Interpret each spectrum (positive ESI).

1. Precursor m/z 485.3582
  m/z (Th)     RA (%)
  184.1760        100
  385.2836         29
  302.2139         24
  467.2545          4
Composition C26H49N2O6+; not identified further. This scan alone may not settle the call. Much of the strong signal is not assigned to this ion. Observed at 209 s.

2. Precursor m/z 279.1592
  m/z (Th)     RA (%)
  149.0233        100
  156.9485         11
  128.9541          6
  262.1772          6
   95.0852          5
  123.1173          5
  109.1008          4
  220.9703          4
Likely formula C16H22O4 ([M+H]+, ion C16H23O4+). Likely class: Benzene and substituted derivatives. (p = 0.94). Observed at 170 s.
Candidates for C16H22O4 [M+H]+, with the chance of each: Dibutyl phthalate, CCCCOC(=O)c1ccccc1C(=O)OCCCC: 0.30; Diisobutyl phthalate, CC(C)COC(=O)c1ccccc1C(=O)OCC(C)C: 0.11; MEHP, CCCCC(CC)COC(=O)c1ccccc1C(=O)O: 0.07; Octyl hydrogen phthalate, CCCCCCCCOC(=O)c1ccccc1C(=O)O: 0.05; not listed: 0.47
Annotated peaks: 149.0233 = C8H5O3+; 123.1173 = C9H15+; 109.1008 = C8H13+; 95.0852 = C7H11+

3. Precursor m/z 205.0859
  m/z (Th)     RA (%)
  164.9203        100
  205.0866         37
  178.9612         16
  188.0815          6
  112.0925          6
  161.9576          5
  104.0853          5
Reads as inorganic or metal-containing ion. This scan alone may not settle the call. (p = 0.78). Observed at 72 s.

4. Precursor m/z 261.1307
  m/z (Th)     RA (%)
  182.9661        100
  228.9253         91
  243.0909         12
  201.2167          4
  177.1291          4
Tentative composition C10H22NaO6+. This ion alone may not settle the call. Much of the strong signal is not assigned to this ion. Observed at 155 s.

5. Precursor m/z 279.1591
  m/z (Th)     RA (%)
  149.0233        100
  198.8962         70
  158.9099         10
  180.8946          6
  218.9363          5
Likely formula C16H22O4 ([M+H]+, ion C16H23O4+). Likely class: Benzene and substituted derivatives. (p = 0.70). Observed at 129 s.
Candidates for C16H22O4 [M+H]+, with the chance of each: Octyl hydrogen phthalate, CCCCCCCCOC(=O)c1ccccc1C(=O)O: 0.12; not listed: 0.88
Annotated peaks: 149.0233 = C8H5O3+

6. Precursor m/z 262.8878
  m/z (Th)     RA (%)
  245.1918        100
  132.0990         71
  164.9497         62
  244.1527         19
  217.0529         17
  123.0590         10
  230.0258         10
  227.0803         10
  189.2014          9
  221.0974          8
Reads as inorganic or metal-containing ion. This scan alone may not settle the call. (p = 0.78). Observed at 138 s.

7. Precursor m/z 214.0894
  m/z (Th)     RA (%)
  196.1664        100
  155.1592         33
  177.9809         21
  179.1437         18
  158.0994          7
Tentative composition C10H16NO2S+. Much of the strong signal is not assigned to this ion. Observed at 127 s.

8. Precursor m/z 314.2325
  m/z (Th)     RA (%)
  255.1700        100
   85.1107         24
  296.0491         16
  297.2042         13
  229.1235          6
Tentative composition C17H32NO4+. This scan alone may not settle the call. Much of the strong signal is not assigned to this ion. Observed at 199 s.

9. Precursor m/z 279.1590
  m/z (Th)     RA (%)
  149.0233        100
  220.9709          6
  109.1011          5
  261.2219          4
Likely formula C16H22O4 ([M+H]+, ion C16H23O4+). Likely class: Benzene and substituted derivatives. (p = 0.93). Observed at 195 s.
Candidates for C16H22O4 [M+H]+, with the chance of each: Dibutyl phthalate, CCCCOC(=O)c1ccccc1C(=O)OCCCC: 0.30; Diisobutyl phthalate, CC(C)COC(=O)c1ccccc1C(=O)OCC(C)C: 0.11; MEHP, CCCCC(CC)COC(=O)c1ccccc1C(=O)O: 0.08; Octyl hydrogen phthalate, CCCCCCCCOC(=O)c1ccccc1C(=O)O: 0.05; not listed: 0.46
Annotated peaks: 149.0233 = C8H5O3+; 109.1011 = C8H13+

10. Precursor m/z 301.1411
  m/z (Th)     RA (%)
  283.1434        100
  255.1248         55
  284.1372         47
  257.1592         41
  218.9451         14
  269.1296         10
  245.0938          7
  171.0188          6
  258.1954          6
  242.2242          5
Tentative composition C16H22NaO4+. This scan alone may not settle the call. Much of the strong signal is not assigned to this ion. Observed at 159 s.

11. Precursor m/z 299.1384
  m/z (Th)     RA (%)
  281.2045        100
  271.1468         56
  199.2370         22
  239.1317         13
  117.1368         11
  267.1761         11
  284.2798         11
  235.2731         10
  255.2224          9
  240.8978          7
Tentative composition C17H19N2O3+. This scan alone may not settle the call. Much of the strong signal is not assigned to this ion. Observed at 146 s.

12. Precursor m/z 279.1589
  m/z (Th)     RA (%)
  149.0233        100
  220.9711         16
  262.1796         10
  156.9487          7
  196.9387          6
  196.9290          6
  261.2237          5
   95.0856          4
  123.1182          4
Likely formula C16H22O4 ([M+H]+, ion C16H23O4+). Likely class: Benzene and substituted derivatives. (p = 0.94). Observed at 66 s.
Candidates for C16H22O4 [M+H]+, with the chance of each: Dibutyl phthalate, CCCCOC(=O)c1ccccc1C(=O)OCCCC: 0.30; Diisobutyl phthalate, CC(C)COC(=O)c1ccccc1C(=O)OCC(C)C: 0.11; MEHP, CCCCC(CC)COC(=O)c1ccccc1C(=O)O: 0.08; Octyl hydrogen phthalate, CCCCCCCCOC(=O)c1ccccc1C(=O)O: 0.05; not listed: 0.46
Annotated peaks: 149.0233 = C8H5O3+; 95.0856 = C7H11+

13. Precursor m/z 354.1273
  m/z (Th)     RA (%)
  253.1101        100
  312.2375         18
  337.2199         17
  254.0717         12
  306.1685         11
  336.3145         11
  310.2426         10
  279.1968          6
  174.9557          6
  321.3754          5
Tentative composition C16H21FN3O3S+. This scan alone may not settle the call. (p = 0.81). Observed at 174 s.
Annotated peaks: 254.0717 = C14H9FN3O+

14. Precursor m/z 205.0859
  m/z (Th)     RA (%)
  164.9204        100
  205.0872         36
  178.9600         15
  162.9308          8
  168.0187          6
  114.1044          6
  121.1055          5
Reads as inorganic or metal-containing ion. This scan alone may not settle the call. (p = 0.78). Observed at 97 s.

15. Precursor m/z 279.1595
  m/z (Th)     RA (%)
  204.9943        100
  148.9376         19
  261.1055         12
Composition C16H23O4+; not identified further. This scan alone may not settle the call. Much of the strong signal is not assigned to this ion. Observed at 3 s.

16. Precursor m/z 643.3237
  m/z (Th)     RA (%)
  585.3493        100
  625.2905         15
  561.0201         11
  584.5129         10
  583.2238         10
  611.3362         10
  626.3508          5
Ranked ion formulas (unconfirmed): C31H51N2O10S+ 0.09. Observed at 185 s.

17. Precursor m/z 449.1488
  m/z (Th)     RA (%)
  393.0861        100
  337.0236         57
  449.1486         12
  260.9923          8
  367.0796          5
Losses from the precursor: C4H8 to 393.0861. Ranked ion formulas (unconfirmed): C20H25N4O6S+ 0.13. Observed at 188 s.

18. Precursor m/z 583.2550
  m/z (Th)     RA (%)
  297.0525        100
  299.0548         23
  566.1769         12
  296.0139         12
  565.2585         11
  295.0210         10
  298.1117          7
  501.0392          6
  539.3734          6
Tentative composition C33H35N4O6+. This scan alone may not settle the call. (p = 0.73). Observed at 168 s.

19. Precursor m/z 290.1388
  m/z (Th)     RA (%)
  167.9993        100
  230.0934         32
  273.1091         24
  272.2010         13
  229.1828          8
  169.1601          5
Composition C16H20NO4+; not identified further. This scan alone may not settle the call. Much of the strong signal is not assigned to this ion. Observed at 175 s.

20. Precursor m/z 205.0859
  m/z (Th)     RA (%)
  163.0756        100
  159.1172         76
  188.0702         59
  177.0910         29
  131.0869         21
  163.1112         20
Composition C12H13O3+; not identified further. This scan alone may not settle the call. Observed at 135 s.

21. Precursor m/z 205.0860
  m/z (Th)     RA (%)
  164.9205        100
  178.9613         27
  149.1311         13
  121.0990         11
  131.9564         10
Tentative composition C12H13O3+. This scan alone may not settle the call. Observed at 199 s.

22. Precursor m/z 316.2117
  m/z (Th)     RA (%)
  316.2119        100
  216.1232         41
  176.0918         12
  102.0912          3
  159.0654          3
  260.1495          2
Tentatively COC(=O)CCC(=O)OCCN1C(C)(C)CC(O)CC1(C)C (C16H29NO5, [M+H]+). (p = 0.64). Observed at 186 s.
Candidates for C16H29NO5 [M+H]+, with the chance of each: COC(=O)CCC(=O)OCCN1C(C)(C)CC(O)CC1(C)C: 0.64; C=C(CC(=O)OC)OOCCN1C(C)(C)CC(O)CC1(C)C: 0.06; COC(=O)CCC(=O)OCCN1C(C)(C)CCC(O)C1(C)C: 0.03; not listed: 0.27
Annotated peaks: 316.2119 = precursor; 260.1495 = C12H22NO5+ loss of C4H8; 216.1232 = C10H18NO4+; 176.0918 = C7H14NO4+; 159.0654 = C7H11O4+; 102.0912 = C5H12NO+

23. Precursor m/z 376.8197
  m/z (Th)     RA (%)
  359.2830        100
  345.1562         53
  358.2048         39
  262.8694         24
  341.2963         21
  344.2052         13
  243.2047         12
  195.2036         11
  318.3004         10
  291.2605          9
Reads as inorganic or metal-containing ion. This scan alone may not settle the call. (p = 0.78). Observed at 140 s.

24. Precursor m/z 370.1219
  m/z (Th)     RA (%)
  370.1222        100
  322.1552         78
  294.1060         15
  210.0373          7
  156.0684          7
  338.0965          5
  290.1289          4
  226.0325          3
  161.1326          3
Ranked ion formulas (unconfirmed): C16H21FN3O4S+ 0.85; C19H20N3O3S+ 0.15. If right, neutral C16H20FN3O4S, [M+H]+. Under C16H21FN3O4S+: fragments: 338.0965 C15H17FN3O3S+, 322.1552 C16H21FN3O3+, 294.1060 C14H17FN3OS+, 290.1289 C15H17FN3O2+. Observed at 203 s.

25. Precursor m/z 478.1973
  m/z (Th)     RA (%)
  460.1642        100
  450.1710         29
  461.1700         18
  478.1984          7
Composition C26H28N3O6+; not identified further. Likely class: Tetrapyrroles and derivatives. This scan alone may not settle the call. (p = 0.97). Observed at 139 s.
Candidates for C26H27N3O6 [M+H]+, with the chance of each: C=CC1=C(C)C(=O)N=C1C=c1[nH]c(=Cc2[nH]c(C=O)c(C)c2CCC(=O)O)c(CCC(=O)O)c1C (in silico): 0.05; C=CC1=C(C)C(C=c2[nH]c(=Cc3[nH]c(C=O)c(C)c3CCC(=O)O)c(CCC(=O)O)c2C)=NC1=O (in silico): 0.05; not listed: 0.90
Annotated peaks: 478.1984 = precursor; 460.1642 = C26H24N2O6+•

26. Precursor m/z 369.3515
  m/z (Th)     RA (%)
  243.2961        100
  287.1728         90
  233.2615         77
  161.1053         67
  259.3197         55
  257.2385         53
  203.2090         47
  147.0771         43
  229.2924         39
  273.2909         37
Composition C27H45+; not identified further. This scan alone may not settle the call. Much of the strong signal is not assigned to this ion. Observed at 120 s.

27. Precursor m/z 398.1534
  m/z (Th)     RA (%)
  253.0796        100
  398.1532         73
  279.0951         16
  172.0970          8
Likely O=C(O)COCCN1CCN(C2=Nc3ccccc3Sc3ccccc32)CC1 (C21H23N3O3S, [M+H]+). Likely class: Benzothiazepines. (p = 0.74). Observed at 169 s.
Candidates for C21H23N3O3S [M+H]+, with the chance of each: O=C(O)COCCN1CCN(C2=Nc3ccccc3Sc3ccccc32)CC1: 0.74; not listed: 0.26
Annotated peaks: 398.1532 = precursor; 279.0951 = C17H15N2S+; 253.0796 = C15H13N2S+; 172.0970 = C8H14NO3+

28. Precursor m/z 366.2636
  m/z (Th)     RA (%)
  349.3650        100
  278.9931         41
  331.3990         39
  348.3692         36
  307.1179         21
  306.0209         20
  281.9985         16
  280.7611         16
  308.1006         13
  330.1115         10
Tentative composition C21H36NO4+. This scan alone may not settle the call. Much of the strong signal is not assigned to this ion. Observed at 115 s.

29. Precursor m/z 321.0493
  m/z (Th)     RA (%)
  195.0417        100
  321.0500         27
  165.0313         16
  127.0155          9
Ranked ion formulas (unconfirmed): C8H19O9P2+ 0.79; C14H15ClNaO5+ 0.15. If right, neutral C8H18O9P2, [M+H]+. Under C8H19O9P2+: main product ions: 195.0417 C6H12O5P+, 165.0313 C5H10O4P+, 127.0155 C2H8O4P+. Observed at 146 s.

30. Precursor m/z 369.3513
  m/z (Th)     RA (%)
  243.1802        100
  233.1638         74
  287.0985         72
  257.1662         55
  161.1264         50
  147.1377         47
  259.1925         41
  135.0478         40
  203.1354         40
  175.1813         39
Composition C27H45+; not identified further. This scan alone may not settle the call. Much of the strong signal is not assigned to this ion. Observed at 31 s.

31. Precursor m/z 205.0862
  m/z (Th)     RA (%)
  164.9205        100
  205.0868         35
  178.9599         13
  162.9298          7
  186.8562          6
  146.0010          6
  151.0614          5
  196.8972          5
Tentative composition C12H13O3+. This scan alone may not settle the call. Observed at 33 s.

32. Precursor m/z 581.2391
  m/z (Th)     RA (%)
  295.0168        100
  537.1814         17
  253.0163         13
Tentative composition C33H33N4O6+. This scan alone may not settle the call. Much of the strong signal is not assigned to this ion. Observed at 145 s.

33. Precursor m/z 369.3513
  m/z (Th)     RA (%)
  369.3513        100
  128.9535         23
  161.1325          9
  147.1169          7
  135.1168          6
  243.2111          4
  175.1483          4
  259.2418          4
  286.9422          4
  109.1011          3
Tentatively Cholesterol, CC(C)CCCC(C)C1CCC2C3CC=C4CC(O)CCC4(C)C3CCC12C (C27H46O, [M+H-H2O]+). Likely class: Steroids and steroid derivatives. (p = 0.59). Observed at 70 s.
Candidates for C27H46O [M+H-H2O]+, with the chance of each: Cholesterol, CC(C)CCCC(C)C1CCC2C3CC=C4CC(O)CCC4(C)C3CCC12C: 0.59; not listed: 0.41
Annotated peaks: 369.3513 = precursor; 259.2418 = C19H31+; 243.2111 = C18H27+; 175.1483 = C13H19+; 161.1325 = C12H17+; 147.1169 = C11H15+; 135.1168 = C10H15+; 109.1011 = C8H13+

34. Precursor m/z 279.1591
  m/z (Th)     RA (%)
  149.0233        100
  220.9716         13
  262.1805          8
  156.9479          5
Likely formula C16H22O4 ([M+H]+, ion C16H23O4+). Likely class: Benzene and substituted derivatives. (p = 0.95). Observed at 91 s.
Candidates for C16H22O4 [M+H]+, with the chance of each: Dibutyl phthalate, CCCCOC(=O)c1ccccc1C(=O)OCCCC: 0.30; Diisobutyl phthalate, CC(C)COC(=O)c1ccccc1C(=O)OCC(C)C: 0.11; MEHP, CCCCC(CC)COC(=O)c1ccccc1C(=O)O: 0.08; Octyl hydrogen phthalate, CCCCCCCCOC(=O)c1ccccc1C(=O)O: 0.05; not listed: 0.46
Annotated peaks: 149.0233 = C8H5O3+

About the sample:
Acquired on: LTQ Velos ETD
Sample: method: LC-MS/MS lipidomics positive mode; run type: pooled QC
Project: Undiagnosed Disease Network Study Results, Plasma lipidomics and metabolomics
